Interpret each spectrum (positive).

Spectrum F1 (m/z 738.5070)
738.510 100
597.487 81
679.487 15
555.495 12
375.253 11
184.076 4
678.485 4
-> Composition C41H73NO8P+; not identified further. A better scan would help confirm this. Retention time: 339 s.

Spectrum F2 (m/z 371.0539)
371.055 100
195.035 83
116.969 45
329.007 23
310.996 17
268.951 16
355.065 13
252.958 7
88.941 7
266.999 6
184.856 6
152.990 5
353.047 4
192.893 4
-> Reads as metal adduct ion. Retention time: 645 s.

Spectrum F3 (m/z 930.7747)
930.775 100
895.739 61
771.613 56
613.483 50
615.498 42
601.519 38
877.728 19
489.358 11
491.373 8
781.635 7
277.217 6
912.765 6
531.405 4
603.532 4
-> Ion C57H104NO8+, likely [M+NH4]+ of C57H100O8; structure open. Class: Glycerolipids. Retention time: 513 s.
Peak assignments: 277.217 C18H29O2+; 489.358 C30H49O5+; 491.373 C30H51O5+; 531.405 C33H55O5+; 601.519 C39H69O4+; 613.483 C39H65O5+; 615.498 C39H67O5+; 771.613 C48H83O7+; 877.728 C57H97O6+ (2 H2O + NH3 lost); 895.739 C57H99O7+ (H2O + NH3 lost); 912.765 C57H102NO7+ (H2O lost); 930.775 C57H104NO8+ (precursor)

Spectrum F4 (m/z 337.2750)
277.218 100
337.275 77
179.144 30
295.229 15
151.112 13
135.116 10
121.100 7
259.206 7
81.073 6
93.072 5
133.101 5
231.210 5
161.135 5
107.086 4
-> Likely the lipid FA 21:3;O (C21H36O3, [M+H]+). Retention time: 567 s.
Peak assignments: 107.086 C8H11+; 133.101 C10H13+; 151.112 C10H15O+; 179.144 C12H19O+; 231.210 C17H27+; 259.206 C18H27O+ (C3H10O2 lost); 277.218 C18H29O2+ (C3H8O lost); 295.229 C18H31O3+ (C3H6 lost); 337.275 C21H37O3+ (precursor)

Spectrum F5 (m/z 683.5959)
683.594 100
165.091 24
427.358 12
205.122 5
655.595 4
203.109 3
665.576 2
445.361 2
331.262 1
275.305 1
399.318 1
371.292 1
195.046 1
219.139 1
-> Tentative composition C45H79O4+. Retention time: 683 s.
Peak assignments: 165.091 C10H13O2+; 205.122 C13H17O2+; 219.139 C14H19O2+; 331.262 C22H35O2+; 427.358 C29H47O2+; 683.594 C45H79O4+ (precursor)

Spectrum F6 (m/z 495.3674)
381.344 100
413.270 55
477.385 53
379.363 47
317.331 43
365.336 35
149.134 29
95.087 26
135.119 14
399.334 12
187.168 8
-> Low-mass fragments fit 149.134 C11H17+, 95.087 C7H11+. Retention time: 246 s.

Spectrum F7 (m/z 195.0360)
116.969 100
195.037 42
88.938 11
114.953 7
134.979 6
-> Reads as inorganic or metal-containing ion. Retention time: 443 s.

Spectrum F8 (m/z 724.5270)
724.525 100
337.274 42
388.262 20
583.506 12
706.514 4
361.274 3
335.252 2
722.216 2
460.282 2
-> Tentatively the lipid PE O-36:5 (C41H74NO7P, [M+H]+). Retention time: 384 s.
Peak assignments: 337.274 C21H37O3+; 361.274 C23H37O3+; 460.282 C23H43NO6P+; 583.506 C39H67O3+; 724.525 C41H75NO7P+ (precursor)

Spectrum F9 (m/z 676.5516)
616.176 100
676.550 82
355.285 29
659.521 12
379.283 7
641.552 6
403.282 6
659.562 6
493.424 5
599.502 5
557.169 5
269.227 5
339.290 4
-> Composition C41H74NO6+; not identified further. Retention time: 482 s.

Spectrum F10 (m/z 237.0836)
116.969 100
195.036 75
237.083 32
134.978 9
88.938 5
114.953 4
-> Probably not a sample metabolite as such: calcium adduct ion, CaC8H21O3S+. Retention time: 655 s.

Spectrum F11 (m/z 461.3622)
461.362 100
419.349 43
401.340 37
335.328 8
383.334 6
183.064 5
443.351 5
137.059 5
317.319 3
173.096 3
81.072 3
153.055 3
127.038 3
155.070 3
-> Tentative composition C29H49O4+. A better scan would help confirm this. Retention time: 253 s.

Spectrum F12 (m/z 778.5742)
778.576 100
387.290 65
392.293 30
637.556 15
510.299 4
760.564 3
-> Tentatively the lipid PE O-40:6 (C45H80NO7P, [M+H]+). Retention time: 452 s.
Peak assignments: 387.290 C25H39O3+; 392.293 C20H43NO4P+; 510.299 C27H45NO6P+; 637.556 C43H73O3+; 760.564 C45H79NO6P+ (H2O lost); 778.576 C45H81NO7P+ (precursor)

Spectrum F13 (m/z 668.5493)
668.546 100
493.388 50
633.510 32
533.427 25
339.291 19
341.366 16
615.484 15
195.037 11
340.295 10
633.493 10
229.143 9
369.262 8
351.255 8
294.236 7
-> Tentative composition C39H74NO7+. This spectrum alone may not be enough to confirm it. Retention time: 319 s.
Peak assignments: 229.143 C12H21O4+; 294.236 C22H30+•; 339.291 C21H39O3+; 351.255 C21H35O4+; 493.388 C30H53O5+; 633.510 C39H69O6+ (H2O + NH3 lost); 668.546 C39H74NO7+ (precursor)

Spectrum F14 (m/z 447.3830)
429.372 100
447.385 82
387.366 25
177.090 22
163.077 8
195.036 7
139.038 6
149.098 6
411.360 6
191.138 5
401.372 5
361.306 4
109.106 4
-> Ranked ion formulas (unconfirmed): C29H51O3+ (score 0.94, explains 32%). Assuming C29H51O3+: assigned ions: 429.372 C29H49O2+, 411.360 C29H47O+. Losses from the precursor: H2O to 429.372. Retention time: 280 s.

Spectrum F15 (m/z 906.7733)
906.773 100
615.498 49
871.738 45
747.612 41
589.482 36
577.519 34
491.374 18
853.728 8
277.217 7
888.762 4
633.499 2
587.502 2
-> Composition C55H104NO8+; not identified further. Class: Glycerolipids. Retention time: 525 s.
Peak assignments: 277.217 C18H29O2+; 491.374 C30H51O5+; 577.519 C37H69O4+; 587.502 C38H67O4+; 589.482 C37H65O5+; 747.612 C46H83O7+; 853.728 C55H97O6+ (2 H2O + NH3 lost); 871.738 C55H99O7+ (H2O + NH3 lost); 888.762 C55H102NO7+ (H2O lost); 906.773 C55H104NO8+ (precursor)

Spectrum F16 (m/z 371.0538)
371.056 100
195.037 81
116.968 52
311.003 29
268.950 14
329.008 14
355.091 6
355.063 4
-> Reads as metal adduct ion. Retention time: 449 s.

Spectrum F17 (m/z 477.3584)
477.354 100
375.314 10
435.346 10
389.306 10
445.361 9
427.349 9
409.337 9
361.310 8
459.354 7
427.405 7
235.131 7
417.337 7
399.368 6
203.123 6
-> Losses from the precursor: C2H4O2 to 417.337. Retention time: 246 s.

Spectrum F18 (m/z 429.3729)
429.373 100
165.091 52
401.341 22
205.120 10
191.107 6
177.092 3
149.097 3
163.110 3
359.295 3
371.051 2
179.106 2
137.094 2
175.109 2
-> Composition C29H49O2+; not identified further. A better scan would help confirm this. Retention time: 316 s.
Peak assignments: 149.097 C10H13O+; 165.091 C10H13O2+; 177.092 C11H13O2+; 179.106 C11H15O2+; 191.107 C12H15O2+; 359.295 C24H39O2+ (C5H10 lost); 401.341 C27H45O2+ (C2H4 lost); 429.373 C29H49O2+ (precursor)

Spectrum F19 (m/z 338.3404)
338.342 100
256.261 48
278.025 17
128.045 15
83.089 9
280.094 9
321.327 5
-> Tentative composition C22H44NO+. A better scan would help confirm this. Retention time: 252 s.

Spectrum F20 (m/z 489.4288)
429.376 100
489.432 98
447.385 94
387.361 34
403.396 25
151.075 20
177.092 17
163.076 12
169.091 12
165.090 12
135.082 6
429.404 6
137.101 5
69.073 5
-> Ranked ion formulas (unconfirmed): C32H57O3+ (score 0.85, explains 73%). The first would be C32H56O3 as [M+H]+. Assuming C32H57O3+: fragment formulas: 447.385 C29H51O3+, 429.376 C29H49O2+, 403.396 C28H51O+, 387.361 C27H47O+, 177.092 C11H13O2+, 165.090 C10H13O2+, 163.076 C10H11O2+, 151.075 C9H11O2+. Losses from the precursor: C3H6 to 447.385. Retention time: 371 s.

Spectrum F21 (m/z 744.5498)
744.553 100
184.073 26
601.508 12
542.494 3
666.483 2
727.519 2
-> Tentative composition C41H79NO8P+. Retention time: 349 s.
Peak assignments: 184.073 C5H15NO4P+; 542.494 C36H64NO2+; 666.483 C38H69NO6P+ (C3H10O2 lost); 744.553 C41H79NO8P+ (precursor)

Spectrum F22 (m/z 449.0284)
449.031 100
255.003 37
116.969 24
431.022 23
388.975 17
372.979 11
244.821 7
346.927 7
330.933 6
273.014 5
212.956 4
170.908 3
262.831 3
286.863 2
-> Reads as inorganic or metal-containing ion. Retention time: 784 s.

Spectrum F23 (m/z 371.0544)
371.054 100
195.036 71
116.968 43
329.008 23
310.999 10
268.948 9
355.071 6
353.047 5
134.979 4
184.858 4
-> Reads as metal adduct ion. Retention time: 499 s.

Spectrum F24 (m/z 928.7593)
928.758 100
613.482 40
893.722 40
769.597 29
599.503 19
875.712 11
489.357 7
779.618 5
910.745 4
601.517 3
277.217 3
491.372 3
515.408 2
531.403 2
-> Tentative composition C57H102NO8+. Retention time: 496 s.
Peak assignments: 277.217 C18H29O2+; 489.357 C30H49O5+; 491.372 C30H51O5+; 515.408 C33H55O4+; 531.403 C33H55O5+; 599.503 C39H67O4+; 601.517 C39H69O4+; 613.482 C39H65O5+; 769.597 C48H81O7+; 875.712 C57H95O6+ (2 H2O + NH3 lost); 893.722 C57H97O7+ (H2O + NH3 lost); 928.758 C57H102NO8+ (precursor)

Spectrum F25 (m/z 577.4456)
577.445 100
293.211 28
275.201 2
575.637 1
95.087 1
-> Ranked ion formulas (unconfirmed): C35H61O6+ (score 0.66, explains 56%). The first would be C35H60O6 as [M+H]+. Assuming C35H61O6+: assigned ions: 293.211 C18H29O3+, 275.201 C18H27O2+, 95.087 C7H11+. Retention time: 517 s.

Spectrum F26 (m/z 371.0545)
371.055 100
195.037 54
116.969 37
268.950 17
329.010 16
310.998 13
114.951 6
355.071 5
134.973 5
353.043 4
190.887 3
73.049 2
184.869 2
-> Reads as metal adduct ion. Retention time: 466 s.

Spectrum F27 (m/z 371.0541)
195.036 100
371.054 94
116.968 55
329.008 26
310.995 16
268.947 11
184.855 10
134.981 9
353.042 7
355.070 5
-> Reads as metal adduct ion. Retention time: 656 s.

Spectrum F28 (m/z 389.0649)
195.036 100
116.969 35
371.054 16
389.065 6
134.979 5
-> Possibly a dimer of the ion at 195.036. Losses from the precursor: H2O to 371.054. Retention time: 668 s.

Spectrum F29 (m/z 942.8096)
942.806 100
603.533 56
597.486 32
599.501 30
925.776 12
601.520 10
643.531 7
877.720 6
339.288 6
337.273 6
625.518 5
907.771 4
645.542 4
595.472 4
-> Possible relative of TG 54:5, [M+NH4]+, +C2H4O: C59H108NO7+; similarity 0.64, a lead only. Retention time: 592 s.

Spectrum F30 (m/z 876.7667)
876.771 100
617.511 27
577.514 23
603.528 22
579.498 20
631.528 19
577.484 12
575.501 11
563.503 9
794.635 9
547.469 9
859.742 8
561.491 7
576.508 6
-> Composition C54H102NO7+; not identified further. A better scan would help confirm this. Retention time: 561 s.

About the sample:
Source given for the study: Homo sapiens/Rattus norvegicus
Run details: method: QTOF positive mode
Dataset: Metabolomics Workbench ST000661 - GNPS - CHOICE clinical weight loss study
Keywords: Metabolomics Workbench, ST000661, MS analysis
